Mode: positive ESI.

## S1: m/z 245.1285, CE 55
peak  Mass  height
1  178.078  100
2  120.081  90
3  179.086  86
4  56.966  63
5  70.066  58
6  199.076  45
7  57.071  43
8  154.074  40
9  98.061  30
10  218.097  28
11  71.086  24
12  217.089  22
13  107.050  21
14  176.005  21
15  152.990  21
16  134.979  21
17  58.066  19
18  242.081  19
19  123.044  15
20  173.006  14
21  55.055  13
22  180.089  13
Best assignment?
Best ion formula, uncertain: C14H17N2O2+. The spectrum may be mixed. tR 6.9 min.
Candidates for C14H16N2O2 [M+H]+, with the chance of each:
  cyclo(L-Phe-D-Pro), O=C1NC(Cc2ccccc2)C(=O)N2CCCC12 26%
  other 74%
Peak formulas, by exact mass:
  55.055 C4H7+
  57.071 C4H9+
  58.066 C3H8N+
  70.066 C4H8N+
  71.086 C5H11+
  98.061 C5H8NO+
  107.050 C7H7O+
  120.081 C8H10N+
  123.044 C7H7O2+
  154.074 C7H10N2O2+•
  199.076 C13H11O2+ (loss of CH6N2)

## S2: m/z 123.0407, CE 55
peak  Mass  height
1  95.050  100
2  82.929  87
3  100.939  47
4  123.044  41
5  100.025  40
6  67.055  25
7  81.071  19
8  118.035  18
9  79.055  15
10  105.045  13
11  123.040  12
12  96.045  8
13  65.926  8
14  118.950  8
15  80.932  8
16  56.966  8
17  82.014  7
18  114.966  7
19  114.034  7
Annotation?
Low-mass fragments fit 67.055 C5H7+. tR 6.6 min.

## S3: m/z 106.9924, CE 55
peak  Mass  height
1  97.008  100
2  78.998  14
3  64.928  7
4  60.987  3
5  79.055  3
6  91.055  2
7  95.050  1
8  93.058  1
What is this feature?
Likely aluminium adduct ion: AlCH4O4+. tR 6.4 min.

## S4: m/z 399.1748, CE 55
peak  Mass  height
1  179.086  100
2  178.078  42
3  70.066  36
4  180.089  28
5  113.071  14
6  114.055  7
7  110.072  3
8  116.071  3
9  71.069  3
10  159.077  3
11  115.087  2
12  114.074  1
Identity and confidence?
[M+H]+ of C21H23N3O5; best candidate, uncertain: Fmoc-Cit-OH, NC(=O)NCCCC(NC(=O)OCC1c2ccccc2-c2ccccc21)C(=O)O. Likely class: Fluorenes. What was isolated is the M+1 isotope of that ion. tR 6.8 min.

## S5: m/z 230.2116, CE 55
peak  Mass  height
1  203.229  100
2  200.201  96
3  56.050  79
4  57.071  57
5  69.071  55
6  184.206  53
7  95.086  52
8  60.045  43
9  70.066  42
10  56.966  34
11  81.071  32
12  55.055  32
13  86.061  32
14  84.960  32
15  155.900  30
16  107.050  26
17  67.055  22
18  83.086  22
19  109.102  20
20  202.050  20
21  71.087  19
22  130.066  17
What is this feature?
Composition C13H28NO2+; not identified further. tR 6.2 min.
Peak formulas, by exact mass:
  55.055 C4H7+
  56.050 C3H6N+
  57.071 C4H9+
  60.045 C2H6NO+
  67.055 C5H7+
  69.071 C5H9+
  70.066 C4H8N+
  71.087 C5H11+
  81.071 C6H9+
  83.086 C6H11+
  86.061 C4H8NO+
  95.086 C7H11+
  109.102 C8H13+
  184.206 C12H26N+ (loss of CH2O2)
  200.201 C12H26NO+ (loss of CH2O)

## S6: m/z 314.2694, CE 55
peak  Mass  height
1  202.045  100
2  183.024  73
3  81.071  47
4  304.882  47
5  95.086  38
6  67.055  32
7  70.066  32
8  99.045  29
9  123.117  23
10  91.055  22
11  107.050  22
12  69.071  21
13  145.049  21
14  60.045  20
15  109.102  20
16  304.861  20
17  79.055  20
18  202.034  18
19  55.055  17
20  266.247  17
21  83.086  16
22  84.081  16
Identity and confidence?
Best ion formula, uncertain: C18H36NO3+. Likely class: Fatty Acyls. tR 6.5 min.
Peak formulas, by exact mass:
  55.055 C4H7+
  67.055 C5H7+
  69.071 C5H9+
  79.055 C6H7+
  81.071 C6H9+
  83.086 C6H11+
  91.055 C7H7+
  95.086 C7H11+
  99.045 C5H7O2+
  107.050 C7H7O+
  109.102 C8H13+
  123.117 C9H15+

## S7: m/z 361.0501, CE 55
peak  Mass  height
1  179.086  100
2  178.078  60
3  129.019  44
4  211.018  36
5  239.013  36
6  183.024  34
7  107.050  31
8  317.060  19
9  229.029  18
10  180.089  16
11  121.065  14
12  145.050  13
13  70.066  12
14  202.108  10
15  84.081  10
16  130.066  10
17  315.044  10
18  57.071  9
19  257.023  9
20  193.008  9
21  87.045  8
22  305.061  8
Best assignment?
Low-mass fragments fit 130.066 C9H8N+, 129.019 C5H5O4+, 121.065 C8H9O+, 107.050 C7H7O+, 84.081 C5H10N+, 70.066 C4H8N+. tR 6.6 min.

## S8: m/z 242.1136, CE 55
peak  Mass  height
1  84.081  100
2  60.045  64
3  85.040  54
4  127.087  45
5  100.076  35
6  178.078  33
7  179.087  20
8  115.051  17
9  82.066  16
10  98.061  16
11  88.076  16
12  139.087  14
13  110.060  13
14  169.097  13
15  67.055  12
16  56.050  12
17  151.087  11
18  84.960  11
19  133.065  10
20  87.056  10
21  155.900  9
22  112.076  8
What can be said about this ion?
Best ion formula, uncertain: C10H16N3O4+. tR 6.9 min.
Peak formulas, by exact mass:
  56.050 C3H6N+
  60.045 C2H6NO+
  67.055 C5H7+
  82.066 C5H8N+
  84.081 C5H10N+
  85.040 C3H5N2O+
  87.056 C3H7N2O+
  88.076 C4H10NO+
  98.061 C5H8NO+
  100.076 C5H10NO+
  110.060 C6H8NO+
  112.076 C6H10NO+
  115.051 C4H7N2O2+
  127.087 C6H11N2O+
  133.065 C9H9O+
  139.087 C7H11N2O+
  151.087 C8H11N2O+ (loss of C2H5NO3)
  169.097 C8H13N2O2+ (loss of C2H3NO2)

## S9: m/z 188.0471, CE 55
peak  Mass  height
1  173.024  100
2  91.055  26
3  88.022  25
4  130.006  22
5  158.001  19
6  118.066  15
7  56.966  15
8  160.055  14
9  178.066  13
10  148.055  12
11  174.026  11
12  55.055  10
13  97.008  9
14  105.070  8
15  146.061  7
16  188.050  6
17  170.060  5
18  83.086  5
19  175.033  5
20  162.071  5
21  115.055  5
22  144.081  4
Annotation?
Low-mass fragments fit 105.070 C8H9+, 91.055 C7H7+, 83.086 C6H11+. Often a marker: 91.055 (benzyl or tropylium); isomers are possible. tR 6.3 min.

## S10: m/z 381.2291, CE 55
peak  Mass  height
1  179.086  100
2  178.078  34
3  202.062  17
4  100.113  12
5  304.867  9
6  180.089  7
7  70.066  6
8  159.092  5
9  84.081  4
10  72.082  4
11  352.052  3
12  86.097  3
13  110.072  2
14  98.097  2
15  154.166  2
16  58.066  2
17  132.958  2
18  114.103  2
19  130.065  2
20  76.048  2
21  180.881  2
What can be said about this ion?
Low-mass fragments fit 100.113 C6H14N+, 70.066 C4H8N+. tR 6.2 min.

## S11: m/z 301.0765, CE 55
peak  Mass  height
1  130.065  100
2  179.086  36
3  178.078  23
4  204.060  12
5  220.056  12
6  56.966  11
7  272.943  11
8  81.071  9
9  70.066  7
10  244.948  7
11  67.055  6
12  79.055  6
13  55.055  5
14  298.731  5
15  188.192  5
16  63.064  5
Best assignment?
Low-mass fragments fit 130.065 C9H8N+, 81.071 C6H9+, 79.055 C6H7+, 70.066 C4H8N+, 67.055 C5H7+. Often a marker: 130.065 (indole methylene); isomers are possible. The spectrum may be mixed. tR 6.6 min.

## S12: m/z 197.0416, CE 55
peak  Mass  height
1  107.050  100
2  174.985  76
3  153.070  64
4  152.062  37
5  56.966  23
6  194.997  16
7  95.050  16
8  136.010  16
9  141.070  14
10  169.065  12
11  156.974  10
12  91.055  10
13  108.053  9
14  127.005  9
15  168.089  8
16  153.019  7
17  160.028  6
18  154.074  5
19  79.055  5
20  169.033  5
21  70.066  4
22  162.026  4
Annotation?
Low-mass fragments fit 95.050 C6H7O+. The spectrum may be mixed. tR 6.5 min.

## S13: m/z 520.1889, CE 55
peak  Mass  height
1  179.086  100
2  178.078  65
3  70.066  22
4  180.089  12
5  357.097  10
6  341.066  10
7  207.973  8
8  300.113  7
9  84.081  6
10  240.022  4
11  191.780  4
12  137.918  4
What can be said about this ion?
Low-mass fragments fit 84.081 C5H10N+, 70.066 C4H8N+. Often a marker: 70.066 (proline immonium); isomers are possible. tR 6.9 min.

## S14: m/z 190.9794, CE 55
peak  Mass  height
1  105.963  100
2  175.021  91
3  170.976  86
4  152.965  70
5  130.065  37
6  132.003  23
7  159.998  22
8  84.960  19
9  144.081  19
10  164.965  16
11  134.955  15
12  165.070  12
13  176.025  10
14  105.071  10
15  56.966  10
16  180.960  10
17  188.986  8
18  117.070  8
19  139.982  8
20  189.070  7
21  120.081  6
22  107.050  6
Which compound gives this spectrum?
Likely inorganic or metal-containing ion. tR 6.4 min.

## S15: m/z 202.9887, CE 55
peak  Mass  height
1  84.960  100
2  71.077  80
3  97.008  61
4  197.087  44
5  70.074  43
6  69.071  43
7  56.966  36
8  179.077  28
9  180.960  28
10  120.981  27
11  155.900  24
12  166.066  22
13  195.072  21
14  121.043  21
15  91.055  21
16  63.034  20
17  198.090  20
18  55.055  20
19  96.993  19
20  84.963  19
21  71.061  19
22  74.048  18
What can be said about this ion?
No annotation. tR 6.5 min.

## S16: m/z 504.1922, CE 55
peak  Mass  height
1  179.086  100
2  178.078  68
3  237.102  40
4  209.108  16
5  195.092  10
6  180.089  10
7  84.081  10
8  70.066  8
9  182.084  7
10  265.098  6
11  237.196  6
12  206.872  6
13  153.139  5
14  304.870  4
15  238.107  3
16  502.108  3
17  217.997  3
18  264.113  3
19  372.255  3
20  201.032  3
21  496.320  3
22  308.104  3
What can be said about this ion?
Low-mass fragments fit 84.081 C5H10N+, 70.066 C4H8N+. tR 6.6 min.

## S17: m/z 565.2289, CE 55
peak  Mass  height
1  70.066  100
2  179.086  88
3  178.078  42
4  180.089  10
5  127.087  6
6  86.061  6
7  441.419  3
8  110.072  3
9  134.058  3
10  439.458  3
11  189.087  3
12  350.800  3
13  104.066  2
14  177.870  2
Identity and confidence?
Best ion formula, uncertain: C29H33N4O8+. tR 6.7 min.
Peak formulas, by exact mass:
  70.066 C4H8N+
  86.061 C4H8NO+
  127.087 C6H11N2O+
  178.078 C14H10+•
  179.086 C14H11+

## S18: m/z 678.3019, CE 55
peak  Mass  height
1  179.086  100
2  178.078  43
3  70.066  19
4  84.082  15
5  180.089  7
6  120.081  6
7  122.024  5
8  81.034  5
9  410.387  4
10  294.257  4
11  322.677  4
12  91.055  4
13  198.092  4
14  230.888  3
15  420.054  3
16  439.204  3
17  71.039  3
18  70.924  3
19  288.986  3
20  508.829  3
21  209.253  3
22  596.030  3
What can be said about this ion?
Low-mass fragments fit 120.081 C8H10N+, 84.082 C5H10N+, 70.066 C4H8N+. Often a marker: 84.082 (lysine or pipecolate immonium), 70.066 (proline immonium); isomers are possible. tR 6.2 min.

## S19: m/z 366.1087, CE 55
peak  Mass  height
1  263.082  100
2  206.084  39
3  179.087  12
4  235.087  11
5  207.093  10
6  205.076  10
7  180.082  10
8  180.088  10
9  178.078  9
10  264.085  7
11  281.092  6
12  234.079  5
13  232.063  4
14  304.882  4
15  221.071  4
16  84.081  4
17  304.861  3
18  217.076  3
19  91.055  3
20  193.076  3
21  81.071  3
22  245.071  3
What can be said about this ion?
Ion C19H16N3O5+, likely [M+H]+ of C19H15N3O5; structure open. tR 6.5 min.

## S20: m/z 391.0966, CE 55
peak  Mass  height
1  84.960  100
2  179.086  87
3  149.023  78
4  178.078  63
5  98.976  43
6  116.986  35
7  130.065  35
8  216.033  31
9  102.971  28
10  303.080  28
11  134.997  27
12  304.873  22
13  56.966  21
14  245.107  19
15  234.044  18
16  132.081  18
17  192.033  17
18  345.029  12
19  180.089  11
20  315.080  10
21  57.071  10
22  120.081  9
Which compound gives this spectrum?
Low-mass fragments fit 132.081 C9H10N+, 130.065 C9H8N+, 120.081 C8H10N+. Often a marker: 130.065 (indole methylene); isomers are possible. tR 6.8 min.

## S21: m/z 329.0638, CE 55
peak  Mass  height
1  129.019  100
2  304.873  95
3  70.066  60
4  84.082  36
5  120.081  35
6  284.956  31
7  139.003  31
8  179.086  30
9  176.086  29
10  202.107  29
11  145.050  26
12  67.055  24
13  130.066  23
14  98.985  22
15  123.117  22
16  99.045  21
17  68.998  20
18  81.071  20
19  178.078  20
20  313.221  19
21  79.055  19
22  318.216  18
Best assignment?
Low-mass fragments fit 145.050 C6H9O4+, 123.117 C9H15+, 120.081 C8H10N+, 99.045 C5H7O2+, 84.082 C5H10N+, 81.071 C6H9+, 79.055 C6H7+, 70.066 C4H8N+, 67.055 C5H7+. Often a marker: 120.081 (phenylalanine immonium), 84.082 (lysine or pipecolate immonium), 70.066 (proline immonium); isomers are possible. tR 6.3 min.

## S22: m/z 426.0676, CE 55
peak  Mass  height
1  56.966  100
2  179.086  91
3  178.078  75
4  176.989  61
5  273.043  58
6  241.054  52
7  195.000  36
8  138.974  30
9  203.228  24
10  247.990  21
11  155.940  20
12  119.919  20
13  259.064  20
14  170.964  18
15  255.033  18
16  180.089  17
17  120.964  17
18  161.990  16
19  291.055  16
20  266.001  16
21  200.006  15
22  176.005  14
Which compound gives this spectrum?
Unassigned. tR 7.0 min.

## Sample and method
Species: Bacteroides fragilis
Acquired on: Thermo Q-Exactive HF
Time: 24 h
Strain: ATCC 25285
Method: Fmoc-derivatization-LC-HRMS
Treatment: 13C-labelled inulin tracer
Material: microbial cells
Title: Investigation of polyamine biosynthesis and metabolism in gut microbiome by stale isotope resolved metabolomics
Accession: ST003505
